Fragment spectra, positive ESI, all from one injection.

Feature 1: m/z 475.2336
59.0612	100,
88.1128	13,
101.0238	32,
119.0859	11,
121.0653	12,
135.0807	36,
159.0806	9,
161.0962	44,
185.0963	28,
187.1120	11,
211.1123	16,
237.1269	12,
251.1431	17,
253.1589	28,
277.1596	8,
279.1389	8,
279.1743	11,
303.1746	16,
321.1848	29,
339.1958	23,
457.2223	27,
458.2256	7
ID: [M+H]+ of C26H34O8; best candidate, uncertain: Methylprednisolone hemisuccinate, CC1CC2C(C(O)CC3(C)C2CCC3(O)C(=O)COC(=O)CCC(=O)O)C2(C)C=CC(=O)C=C12. Class: Steroids and steroid derivatives. Confidence 0.55. Retention time: 1.8 min.
Ranked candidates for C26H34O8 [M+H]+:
  Methylprednisolone hemisuccinate, CC1CC2C(C(O)CC3(C)C2CCC3(O)C(=O)COC(=O)CCC(=O)O)C2(C)C=CC(=O)C=C12 55%
  CC1CC2C(C(OC(=O)CCC(=O)O)CC3(C)C2CCC3(O)C(=O)CO)C2(C)C=CC(=O)C=C12 10%
  CC1CC2C(C(O)CC3(C)C2CCC3(OC(=O)CCC(=O)O)C(=O)CO)C2(C)C=CC(=O)C=C12 9%
  CC1=CC(=O)C=C2CCC3C(C(O)CC4(C)C3CCC4(O)C(=O)COC(=O)CCC(=O)O)C12C 4%
  not listed 22%
Peak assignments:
  457.2223: C26H33O7+ (loss of H2O)
  339.1958: C22H27O3+
  321.1848: C22H25O2+
  279.1743: C20H23O+
  279.1389: C19H19O2+
  277.1596: C20H21O+
  253.1589: C18H21O+
  251.1431: C18H19O+
  237.1269: C17H17O+
  211.1123: C15H15O+
  187.1120: C13H15O+
  185.0963: C13H13O+
  161.0962: C11H13O+
  159.0806: C11H11O+
  135.0807: C9H11O+
  121.0653: C8H9O+
  119.0859: C9H11+
  101.0238: C4H5O3+

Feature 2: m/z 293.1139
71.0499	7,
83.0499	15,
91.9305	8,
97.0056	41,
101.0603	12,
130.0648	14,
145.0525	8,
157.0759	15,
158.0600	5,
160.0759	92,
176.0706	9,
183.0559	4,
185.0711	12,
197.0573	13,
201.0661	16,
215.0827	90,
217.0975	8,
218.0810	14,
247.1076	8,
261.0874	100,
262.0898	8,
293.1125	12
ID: Likely calcium adduct ion: CaC11H22N2O3Na+. Confidence 0.67. Retention time: 1.8 min.

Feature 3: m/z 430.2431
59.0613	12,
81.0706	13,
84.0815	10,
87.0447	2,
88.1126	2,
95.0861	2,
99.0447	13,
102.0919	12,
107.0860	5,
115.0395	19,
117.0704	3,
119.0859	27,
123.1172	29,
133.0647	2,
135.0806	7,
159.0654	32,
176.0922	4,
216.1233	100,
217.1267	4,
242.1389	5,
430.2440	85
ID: Likely COC(=O)CCC(=O)OCCN1C(C)(C)CC(OC(=O)CCC(=O)OC)CC1(C)C (C21H35NO8, [M+H]+). Class: Carboxylic acids and derivatives. Confidence 0.76. Retention time: 1.9 min.
Ranked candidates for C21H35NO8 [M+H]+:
  COC(=O)CCC(=O)OCCN1C(C)(C)CC(OC(=O)CCC(=O)OC)CC1(C)C 76%
  not listed 24%
Peak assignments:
  430.2440: precursor
  242.1389: C12H20NO4+
  216.1233: C10H18NO4+
  159.0654: C7H11O4+
  135.0806: C9H11O+
  123.1172: C9H15+
  119.0859: C9H11+
  115.0395: C5H7O3+
  107.0860: C8H11+
  102.0919: C5H12NO+
  99.0447: C5H7O2+
  84.0815: C5H10N+ tetrahydropyridinium (piperidine type)
  81.0706: C6H9+

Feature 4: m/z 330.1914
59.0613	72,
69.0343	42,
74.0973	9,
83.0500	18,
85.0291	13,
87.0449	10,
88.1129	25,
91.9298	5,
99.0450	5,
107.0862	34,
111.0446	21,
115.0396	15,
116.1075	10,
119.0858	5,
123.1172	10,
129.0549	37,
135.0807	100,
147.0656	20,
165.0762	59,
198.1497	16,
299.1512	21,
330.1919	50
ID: Ion formula probably C16H28NO6+. Confidence 0.50. Retention time: 1.8 min.
Peak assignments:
  330.1919: precursor
  299.1512: C15H23O6+ (loss of CH5N)
  198.1497: C11H20NO2+
  165.0762: C6H13O5+
  147.0656: C6H11O4+
  135.0807: C9H11O+
  129.0549: C6H9O3+
  123.1172: C9H15+
  119.0858: C9H11+
  116.1075: C6H14NO+
  115.0396: C5H7O3+
  111.0446: C6H7O2+
  107.0862: C8H11+
  99.0450: C5H7O2+
  88.1129: C5H14N+
  87.0449: C4H7O2+
  85.0291: C4H5O2+
  83.0500: C5H7O+
  74.0973: C4H12N+
  69.0343: C4H5O+

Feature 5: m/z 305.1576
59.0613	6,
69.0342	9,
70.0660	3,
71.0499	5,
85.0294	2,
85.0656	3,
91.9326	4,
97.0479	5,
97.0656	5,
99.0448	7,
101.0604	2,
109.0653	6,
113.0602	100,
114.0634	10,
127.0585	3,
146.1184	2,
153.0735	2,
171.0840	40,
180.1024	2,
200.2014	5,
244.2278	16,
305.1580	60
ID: [M+Na]+ of C12H26O7; best candidate, uncertain: Hexaethylene glycol, OCCOCCOCCOCCOCCOCCO. This ion alone may not settle the call. Confidence 0.66. Retention time: 1.8 min.
Peak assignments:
  305.1580: precursor
  113.0602: C6H9O2+
  109.0653: C7H9O+
  99.0448: C5H7O2+
  97.0656: C6H9O+
  71.0499: C4H7O+
  69.0342: C4H5O+

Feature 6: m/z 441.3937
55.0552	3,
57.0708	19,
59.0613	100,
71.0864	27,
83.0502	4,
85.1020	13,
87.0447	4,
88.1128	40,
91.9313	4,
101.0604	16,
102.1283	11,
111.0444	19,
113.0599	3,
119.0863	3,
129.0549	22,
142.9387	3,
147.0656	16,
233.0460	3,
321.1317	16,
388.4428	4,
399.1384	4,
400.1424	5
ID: Likely formula C27H52O4 ([M+H]+, ion C27H53O4+). Some main peaks are unassigned, so the spectrum may be mixed. Retention time: 1.9 min.

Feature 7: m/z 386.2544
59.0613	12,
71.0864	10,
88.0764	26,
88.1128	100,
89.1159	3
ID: By mass alone: 88.1128 C5H14N+, 88.0764 C4H10NO+, 71.0864 C5H11+, 59.0613 C2H7N2+. Candidate ion formulas, none certain: C21H32N5O2+ (score 0.27, explains 90%). Retention time: 1.8 min.

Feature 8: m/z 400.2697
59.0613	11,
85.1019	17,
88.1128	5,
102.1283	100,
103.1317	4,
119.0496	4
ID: By mass alone: 102.1283 C6H16N+, 85.1019 C6H13+, 59.0613 C2H7N2+. Retention time: 1.9 min.

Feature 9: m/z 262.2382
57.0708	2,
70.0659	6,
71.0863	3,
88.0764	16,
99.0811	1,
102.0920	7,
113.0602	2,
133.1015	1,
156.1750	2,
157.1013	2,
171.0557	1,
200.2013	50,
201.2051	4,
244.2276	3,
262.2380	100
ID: [M+H]+ of C14H31NO3; best candidate, uncertain: 2-[2-(2-hydroxyethoxy)ethyl-octylamino]ethanol, CCCCCCCCN(CCO)CCOCCO. Class: Organonitrogen compounds. Confidence 0.69. Retention time: 1.8 min.
Ranked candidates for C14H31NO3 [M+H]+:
  2-[2-(2-hydroxyethoxy)ethyl-octylamino]ethanol, CCCCCCCCN(CCO)CCOCCO 69%
  not listed 31%
Peak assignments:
  262.2380: precursor
  244.2276: C14H30NO2+ (loss of H2O)
  200.2013: C12H26NO+ (loss of C2H6O2)
  113.0602: C6H9O2+
  102.0920: C5H12NO+
  88.0764: C4H10NO+
  71.0863: C5H11+
  70.0659: C4H8N+

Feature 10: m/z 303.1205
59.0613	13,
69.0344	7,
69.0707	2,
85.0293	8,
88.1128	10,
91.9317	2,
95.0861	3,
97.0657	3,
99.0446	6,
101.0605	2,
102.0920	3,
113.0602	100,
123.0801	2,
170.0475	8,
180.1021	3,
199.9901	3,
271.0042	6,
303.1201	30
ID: Ion formula probably C15H20NaO5+. This ion alone may not settle the call. Confidence 0.69. Retention time: 1.9 min.
Peak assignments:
  303.1201: precursor
  113.0602: C6H9O2+
  99.0446: C5H7O2+
  85.0293: C4H5O2+
  69.0344: C4H5O+

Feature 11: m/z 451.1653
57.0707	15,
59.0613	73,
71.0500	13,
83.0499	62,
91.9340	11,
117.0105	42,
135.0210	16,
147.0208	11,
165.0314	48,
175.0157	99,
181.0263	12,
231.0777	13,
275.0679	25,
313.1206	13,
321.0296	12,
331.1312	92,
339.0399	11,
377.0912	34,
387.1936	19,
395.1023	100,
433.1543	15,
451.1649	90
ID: Ion formula probably C19H33O8P2+. Confidence 0.61. Retention time: 1.8 min.
Peak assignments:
  451.1649: precursor
  433.1543: C19H31O7P2+ (loss of H2O)
  395.1023: C15H25O8P2+ (loss of C4H8)
  377.0912: C15H23O7P2+ (loss of C4H10O)
  339.0399: C11H17O8P2+
  321.0296: C11H15O7P2+
  313.1206: C15H22O5P+
  231.0777: C10H16O4P+
  181.0263: C5H10O5P+
  175.0157: C6H8O4P+
  165.0314: C5H10O4P+
  147.0208: C5H8O3P+
  135.0210: C4H8O3P+
  83.0499: C5H7O+
  71.0500: C4H7O+
  57.0707: C4H9+

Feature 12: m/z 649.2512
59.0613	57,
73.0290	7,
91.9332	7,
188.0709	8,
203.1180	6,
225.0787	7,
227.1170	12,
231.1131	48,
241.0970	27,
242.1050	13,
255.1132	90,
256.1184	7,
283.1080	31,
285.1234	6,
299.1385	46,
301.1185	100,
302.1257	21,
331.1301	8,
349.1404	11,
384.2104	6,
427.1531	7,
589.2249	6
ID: Ion formula probably C33H37N4O10+. Confidence 0.59. Retention time: 1.8 min.
Peak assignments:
  589.2249: C32H33N2O9+ (loss of CH4N2O)
  384.2104: C25H26N3O+
  349.1404: C17H21N2O6+
  331.1301: C17H19N2O5+
  302.1257: C13H20NO7+
  301.1185: C16H17N2O4+
  285.1234: C16H17N2O3+
  283.1080: C16H15N2O3+
  255.1132: C15H15N2O2+
  242.1050: C11H16NO5+
  241.0970: C14H13N2O2+
  231.1131: C13H15N2O2+
  203.1180: C12H15N2O+
  188.0709: C11H10NO2+
  73.0290: C3H5O2+
  59.0613: C2H7N2+

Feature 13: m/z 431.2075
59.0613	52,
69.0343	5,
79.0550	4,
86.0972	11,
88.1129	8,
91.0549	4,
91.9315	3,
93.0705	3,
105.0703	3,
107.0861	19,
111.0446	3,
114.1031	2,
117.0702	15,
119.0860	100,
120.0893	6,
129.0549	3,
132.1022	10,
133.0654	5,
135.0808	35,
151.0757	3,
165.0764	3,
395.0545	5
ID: By mass alone: 119.0860 C9H11+, 117.0702 C9H9+, 107.0861 C8H11+, 88.1129 C5H14N+, 86.0972 C5H12N+, 59.0613 C2H7N2+. Candidate ion formulas, none certain: C25H27N4O3+ (score 0.25, explains 91%). Retention time: 1.8 min.

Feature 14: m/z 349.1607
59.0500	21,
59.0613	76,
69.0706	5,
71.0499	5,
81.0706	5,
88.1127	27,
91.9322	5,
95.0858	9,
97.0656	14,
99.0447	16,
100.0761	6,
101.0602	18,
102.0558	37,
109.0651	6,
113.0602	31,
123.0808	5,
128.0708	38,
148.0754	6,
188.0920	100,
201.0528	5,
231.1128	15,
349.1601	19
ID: Likely formula C14H24N2O8 ([M+H]+, ion C14H25N2O8+). Class: Carboxylic acids and derivatives. Confidence 0.74. Retention time: 1.8 min.
Ranked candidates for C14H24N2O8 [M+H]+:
  O=C(O)CCN(CCC(=O)O)CCN(CCC(=O)O)CCC(=O)O 39%
  COC(=O)CN(CCN(CC(=O)OC)CC(=O)OC)CC(=O)OC 11%
  COC(=O)CN(CC(=O)O)CC(C)N(CC(=O)OC)CC(=O)OC 3%
  not listed 47%
Peak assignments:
  349.1601: precursor
  231.1128: C13H15N2O2+
  201.0528: C7H9N2O5+
  188.0920: C8H14NO4+
  148.0754: C9H10NO+
  128.0708: C6H10NO2+
  123.0808: C8H11O+
  113.0602: C6H9O2+
  109.0651: C7H9O+
  102.0558: C4H8NO2+
  101.0602: C5H9O2+
  100.0761: C5H10NO+
  99.0447: C5H7O2+
  97.0656: C6H9O+
  95.0858: C7H11+
  88.1127: C5H14N+
  81.0706: C6H9+
  71.0499: C4H7O+
  69.0706: C5H9+
  59.0613: C2H7N2+
  59.0500: C3H7O+

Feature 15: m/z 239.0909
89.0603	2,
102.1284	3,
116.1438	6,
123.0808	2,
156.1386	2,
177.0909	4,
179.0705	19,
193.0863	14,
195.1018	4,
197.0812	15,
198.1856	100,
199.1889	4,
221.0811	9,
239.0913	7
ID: Likely formula C12H14O5 ([M+H]+, ion C12H15O5+). Some main peaks are unassigned, so the spectrum may be mixed. Retention time: 1.9 min.

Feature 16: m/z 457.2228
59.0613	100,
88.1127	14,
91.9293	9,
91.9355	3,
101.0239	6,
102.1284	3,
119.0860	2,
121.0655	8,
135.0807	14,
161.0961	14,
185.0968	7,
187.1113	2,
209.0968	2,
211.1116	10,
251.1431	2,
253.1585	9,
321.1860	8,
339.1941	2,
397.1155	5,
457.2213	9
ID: The ion is C26H33O7+. Some main peaks are unassigned, so the spectrum may be mixed. Retention time: 1.8 min.

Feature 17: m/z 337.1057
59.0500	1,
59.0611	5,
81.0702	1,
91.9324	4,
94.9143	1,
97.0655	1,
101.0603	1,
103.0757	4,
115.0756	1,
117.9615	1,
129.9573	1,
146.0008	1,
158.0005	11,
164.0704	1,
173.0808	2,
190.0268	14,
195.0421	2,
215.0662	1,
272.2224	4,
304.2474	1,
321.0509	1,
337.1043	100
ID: The ion is C15H22KO6+. This ion alone may not settle the call. Retention time: 1.7 min.

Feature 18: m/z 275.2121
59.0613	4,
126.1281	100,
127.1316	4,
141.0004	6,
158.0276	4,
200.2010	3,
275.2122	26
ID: Likely Ropivacaine, CCCN1CCCCC1C(=O)Nc1c(C)cccc1C (C17H26N2O, [M+H]+). Class: Carboxylic acids and derivatives. Confidence 0.77. Retention time: 1.9 min.
Ranked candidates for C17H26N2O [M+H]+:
  Ropivacaine, CCCN1CCCCC1C(=O)Nc1c(C)cccc1C 77%
  not listed 23%
Peak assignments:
  275.2122: precursor
  126.1281: C8H16N+
  59.0613: C2H7N2+

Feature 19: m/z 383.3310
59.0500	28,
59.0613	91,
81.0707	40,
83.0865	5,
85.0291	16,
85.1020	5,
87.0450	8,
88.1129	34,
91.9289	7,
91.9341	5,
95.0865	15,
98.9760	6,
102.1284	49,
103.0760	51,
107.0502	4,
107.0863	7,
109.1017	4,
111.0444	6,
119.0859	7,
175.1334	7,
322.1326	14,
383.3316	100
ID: Ion formula probably C27H43O+. This spectrum alone may not be enough to confirm it. Retention time: 1.9 min.

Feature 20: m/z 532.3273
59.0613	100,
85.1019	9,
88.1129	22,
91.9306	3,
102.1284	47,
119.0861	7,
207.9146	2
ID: By mass alone: 119.0861 C9H11+, 102.1284 C6H16N+, 88.1129 C5H14N+, 85.1019 C6H13+, 59.0613 C2H7N2+. Retention time: 1.9 min.

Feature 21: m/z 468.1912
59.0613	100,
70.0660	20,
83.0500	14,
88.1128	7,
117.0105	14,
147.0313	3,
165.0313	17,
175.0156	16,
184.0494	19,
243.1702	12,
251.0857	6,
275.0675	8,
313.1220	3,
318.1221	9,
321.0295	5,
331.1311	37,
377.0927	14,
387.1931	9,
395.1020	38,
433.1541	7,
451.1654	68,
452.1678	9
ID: Precursor loses NH3 to 451.1654. By mass alone: 88.1128 C5H14N+, 70.0660 C4H8N+, 59.0613 C2H7N2+. Candidate ion formulas, none certain: C20H30N5O6S+ (score 0.21, explains 96%); C23H27ClN7O2+ (score 0.10, explains 96%). Retention time: 1.9 min.

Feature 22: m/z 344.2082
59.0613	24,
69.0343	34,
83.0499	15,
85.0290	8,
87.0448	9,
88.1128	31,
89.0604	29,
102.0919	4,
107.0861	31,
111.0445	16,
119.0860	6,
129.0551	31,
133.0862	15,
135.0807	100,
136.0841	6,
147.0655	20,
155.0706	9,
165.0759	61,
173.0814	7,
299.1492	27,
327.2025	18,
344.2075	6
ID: Ion formula probably C17H30NO6+. Confidence 0.64. Retention time: 1.7 min.
Peak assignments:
  344.2075: precursor
  299.1492: C15H23O6+ (loss of C2H7N)
  173.0814: C8H13O4+
  165.0759: C6H13O5+
  155.0706: C8H11O3+
  147.0655: C6H11O4+
  135.0807: C9H11O+
  133.0862: C6H13O3+
  129.0551: C6H9O3+
  119.0860: C9H11+
  111.0445: C6H7O2+
  107.0861: C8H11+
  89.0604: C4H9O2+
  87.0448: C4H7O2+
  85.0290: C4H5O2+
  83.0499: C5H7O+
  69.0343: C4H5O+

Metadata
Sample origin: Homo sapiens
Instrument: Q-Exactive
Preparation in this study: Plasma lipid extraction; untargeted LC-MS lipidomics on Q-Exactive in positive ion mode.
Clinical group: early-stage lung cancer
Method: positive mode LC-MS, Q-Exactive
Material: plasma
Study: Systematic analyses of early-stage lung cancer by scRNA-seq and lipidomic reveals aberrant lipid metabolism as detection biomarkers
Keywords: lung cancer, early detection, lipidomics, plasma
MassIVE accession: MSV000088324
